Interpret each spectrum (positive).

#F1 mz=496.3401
(45.0330, 61) "C2H5O+"
(45.0545, 38)
(58.0648, 76) "C3H8N+"
(71.0690, 36)
(86.0953, 506) "C5H12N+"
(86.1207, 151)
(103.0901, 73)
(104.1061, 503) "C5H14NO+"
(111.8562, 37)
(125.0002, 332) "C2H6O4P+"
(125.0359, 63) "C3H10O3P+"
(125.1035, 48)
(134.9087, 37)
(150.8805, 47)
(155.9963, 40)
(181.0141, 177)
(181.0475, 89)
(184.0709, 1000)
(184.1949, 38)
(186.0522, 146) "C4H13NO5P+"
(186.0993, 60)
(204.2294, 33)
(215.8500, 34)
(225.0648, 40)
(228.7492, 36)
(232.0437, 76)
(254.0476, 44)
(293.9258, 83)
(299.9597, 46)
(303.9460, 47)
(314.8269, 47)
(371.1872, 59)
(442.8971, 39)
(481.6508, 34)
(490.1591, 36)
(493.7776, 36)
Best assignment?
Composition C24H51NO7P+; not identified further. Class: Glycerophospholipids. Retention time: 1.8 min.

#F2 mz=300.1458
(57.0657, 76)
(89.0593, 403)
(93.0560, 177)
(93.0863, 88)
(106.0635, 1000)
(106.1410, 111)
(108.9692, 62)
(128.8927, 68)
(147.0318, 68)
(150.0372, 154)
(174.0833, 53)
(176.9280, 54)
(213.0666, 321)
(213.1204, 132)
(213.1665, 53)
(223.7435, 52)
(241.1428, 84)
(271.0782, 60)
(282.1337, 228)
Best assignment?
Precursor loses H2O to 282.1337. By mass alone: 89.0593 C4H9O2+. Commonly read as 89.0593 (polyethylene glycol unit), though other structures fit. Retention time: 1.9 min.

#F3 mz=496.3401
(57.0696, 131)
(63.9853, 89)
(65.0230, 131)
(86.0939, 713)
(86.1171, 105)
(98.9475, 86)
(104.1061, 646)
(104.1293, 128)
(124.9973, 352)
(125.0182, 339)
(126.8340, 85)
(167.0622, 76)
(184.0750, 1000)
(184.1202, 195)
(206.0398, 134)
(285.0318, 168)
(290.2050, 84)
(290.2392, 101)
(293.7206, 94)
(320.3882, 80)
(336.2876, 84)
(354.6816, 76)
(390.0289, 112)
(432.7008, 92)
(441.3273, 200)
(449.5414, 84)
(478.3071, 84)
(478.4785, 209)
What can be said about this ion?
Composition C24H51NO7P+; not identified further. Much of the strong signal is not assigned to this ion. Retention time: 2.0 min.

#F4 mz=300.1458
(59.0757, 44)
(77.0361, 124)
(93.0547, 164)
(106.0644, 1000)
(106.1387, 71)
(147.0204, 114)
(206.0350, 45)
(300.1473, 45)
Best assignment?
By mass alone: 106.0644 C7H8N+, 93.0547 C3H9O3+. Retention time: 2.3 min.

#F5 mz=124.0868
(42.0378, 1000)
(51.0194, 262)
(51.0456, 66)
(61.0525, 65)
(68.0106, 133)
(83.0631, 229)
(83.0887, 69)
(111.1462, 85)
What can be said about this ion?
Best ion formula, uncertain: C6H10N3+. Much of the strong signal is not assigned to this ion. Retention time: 2.4 min.

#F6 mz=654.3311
(393.0859, 34)
(525.1810, 114)
(581.2392, 909) "C29H43O8P2+"
(581.3607, 43)
(637.3030, 1000) "C33H51O8P2+"
(638.3035, 31)
What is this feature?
[M+NH4]+ of C33H50O8P2; best candidate, uncertain: CC(C)(C)c1ccc(OP2(=O)OCC3(CO2)COP(=O)(Oc2ccc(C(C)(C)C)cc2C(C)(C)C)OC3)c(C(C)(C)C)c1. Retention time: 2.6 min.
Ranked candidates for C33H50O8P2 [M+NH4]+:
  CC(C)(C)c1ccc(OP2(=O)OCC3(CO2)COP(=O)(Oc2ccc(C(C)(C)C)cc2C(C)(C)C)OC3)c(C(C)(C)C)c1 (0.62)
  none of these (0.38)

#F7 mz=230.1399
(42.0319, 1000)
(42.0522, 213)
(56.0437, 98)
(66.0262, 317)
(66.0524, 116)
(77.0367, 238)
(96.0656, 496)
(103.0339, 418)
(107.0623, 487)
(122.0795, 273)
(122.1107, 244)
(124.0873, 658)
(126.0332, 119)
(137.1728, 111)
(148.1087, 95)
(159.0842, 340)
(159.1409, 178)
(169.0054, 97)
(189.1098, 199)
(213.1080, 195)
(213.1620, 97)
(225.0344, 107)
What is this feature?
Best ion formula, uncertain: C12H16N5+. This spectrum alone may not be enough to confirm it. Much of the strong signal is not assigned to this ion. Retention time: 2.6 min.

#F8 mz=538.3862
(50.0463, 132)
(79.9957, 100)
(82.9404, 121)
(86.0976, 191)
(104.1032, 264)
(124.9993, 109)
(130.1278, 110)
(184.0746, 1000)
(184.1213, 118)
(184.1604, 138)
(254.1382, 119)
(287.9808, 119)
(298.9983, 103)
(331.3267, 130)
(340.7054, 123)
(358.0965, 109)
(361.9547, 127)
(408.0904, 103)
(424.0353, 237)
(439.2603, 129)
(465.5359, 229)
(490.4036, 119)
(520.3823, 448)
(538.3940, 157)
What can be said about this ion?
Tentatively the lipid LPC 19:0 (C27H56NO7P, [M+H]+). Retention time: 2.7 min.

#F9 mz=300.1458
(41.0374, 129)
(48.9032, 35)
(66.0365, 138)
(79.0525, 89)
(79.0736, 70)
(93.0573, 333) "C6H7N+•"
(93.0881, 98)
(96.0661, 125)
(96.0871, 65)
(97.0871, 40)
(106.0650, 1000) "C7H8N+"
(106.0978, 157) "C3H12N3O+"
(106.1244, 98)
(107.0665, 40)
(108.9050, 89)
(108.9702, 53)
(140.0178, 55)
(148.0712, 34)
(150.0533, 68)
(172.0351, 50)
(195.0266, 37)
(229.9200, 74)
(243.9502, 34)
(247.0913, 34)
(260.0975, 34)
(294.1414, 40)
Which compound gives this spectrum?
Best ion formula, uncertain: C15H18N5O2+. Retention time: 2.8 min.

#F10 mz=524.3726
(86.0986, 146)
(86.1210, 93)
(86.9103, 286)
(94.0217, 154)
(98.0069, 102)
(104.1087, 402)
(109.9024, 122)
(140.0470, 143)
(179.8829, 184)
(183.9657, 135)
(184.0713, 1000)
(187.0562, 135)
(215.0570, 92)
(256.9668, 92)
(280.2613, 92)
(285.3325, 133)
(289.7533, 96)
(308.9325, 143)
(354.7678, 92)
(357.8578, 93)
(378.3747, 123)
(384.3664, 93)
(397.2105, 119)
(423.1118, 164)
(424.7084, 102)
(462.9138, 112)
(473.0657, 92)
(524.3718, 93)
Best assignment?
Composition C26H55NO7P+; not identified further. Much of the strong signal is not assigned to this ion. Retention time: 3.1 min.

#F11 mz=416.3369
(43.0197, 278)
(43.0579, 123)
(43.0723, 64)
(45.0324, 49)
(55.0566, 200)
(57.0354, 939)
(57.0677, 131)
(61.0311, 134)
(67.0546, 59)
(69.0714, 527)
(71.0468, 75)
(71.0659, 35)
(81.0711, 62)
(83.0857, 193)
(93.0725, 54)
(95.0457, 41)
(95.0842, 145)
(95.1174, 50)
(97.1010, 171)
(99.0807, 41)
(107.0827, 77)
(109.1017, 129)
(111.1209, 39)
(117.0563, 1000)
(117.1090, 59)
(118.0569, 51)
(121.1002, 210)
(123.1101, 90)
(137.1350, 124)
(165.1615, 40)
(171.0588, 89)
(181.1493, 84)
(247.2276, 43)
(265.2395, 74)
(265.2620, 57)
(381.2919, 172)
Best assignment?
Best ion formula, uncertain: C23H46NO5+. This spectrum alone may not be enough to confirm it. Much of the strong signal is not assigned to this ion. Retention time: 3.1 min.

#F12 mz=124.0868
(42.0343, 1000) "C2H4N+"
(91.9399, 149)
(94.9213, 131)
(109.0912, 121)
Annotation?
C6H10N3+; most likely C6H9N3 as [M+H]+. No structure assigned. Retention time: 3.3 min.
Ranked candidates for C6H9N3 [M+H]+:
  benzene-1,3,5-triamine, Nc1cc(N)cc(N)c1 (0.34)
  none of these (0.66)

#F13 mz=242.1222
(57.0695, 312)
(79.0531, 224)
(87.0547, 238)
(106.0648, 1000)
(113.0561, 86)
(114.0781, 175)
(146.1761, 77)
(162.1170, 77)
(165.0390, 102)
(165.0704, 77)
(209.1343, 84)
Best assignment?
By mass alone: 106.0648 C7H8N+, 87.0547 C3H7N2O+, 57.0695 C4H9+. Retention time: 3.3 min.

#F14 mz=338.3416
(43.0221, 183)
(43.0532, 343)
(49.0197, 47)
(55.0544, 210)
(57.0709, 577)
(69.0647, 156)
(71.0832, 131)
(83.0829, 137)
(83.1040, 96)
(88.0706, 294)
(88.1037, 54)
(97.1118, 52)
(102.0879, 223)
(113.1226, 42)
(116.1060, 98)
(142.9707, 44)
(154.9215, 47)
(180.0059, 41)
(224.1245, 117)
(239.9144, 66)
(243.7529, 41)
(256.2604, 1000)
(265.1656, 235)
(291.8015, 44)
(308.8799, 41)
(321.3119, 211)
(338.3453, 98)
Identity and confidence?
Best ion formula, uncertain: C22H44NO+. This scan alone may not settle the call. Much of the strong signal is not assigned to this ion. Retention time: 3.5 min.

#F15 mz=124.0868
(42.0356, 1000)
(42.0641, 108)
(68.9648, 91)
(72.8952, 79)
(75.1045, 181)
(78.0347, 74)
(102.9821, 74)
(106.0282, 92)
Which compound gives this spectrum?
Best ion formula, uncertain: C6H10N3+. This scan alone may not settle the call. Much of the strong signal is not assigned to this ion. Retention time: 3.5 min.

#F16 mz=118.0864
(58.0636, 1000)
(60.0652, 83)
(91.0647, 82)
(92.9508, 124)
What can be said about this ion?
Composition C5H12NO2+; not identified further. Much of the strong signal is not assigned to this ion. Retention time: 3.5 min.

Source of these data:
Sample origin: Rattus norvegicus
Material: plasma
Method: lipidomics CSH MS/MS positive
Group: pooled sample per diet group
Treatment: resistant starch (high-amylose starch)
Project: Metabolomics Workbench ST000343 - GNPS - Modification of metabolites by gut microbiota in response to diet
Tags: Metabolomics Workbench, ST000343, Case-Control (3 groups)
Accession: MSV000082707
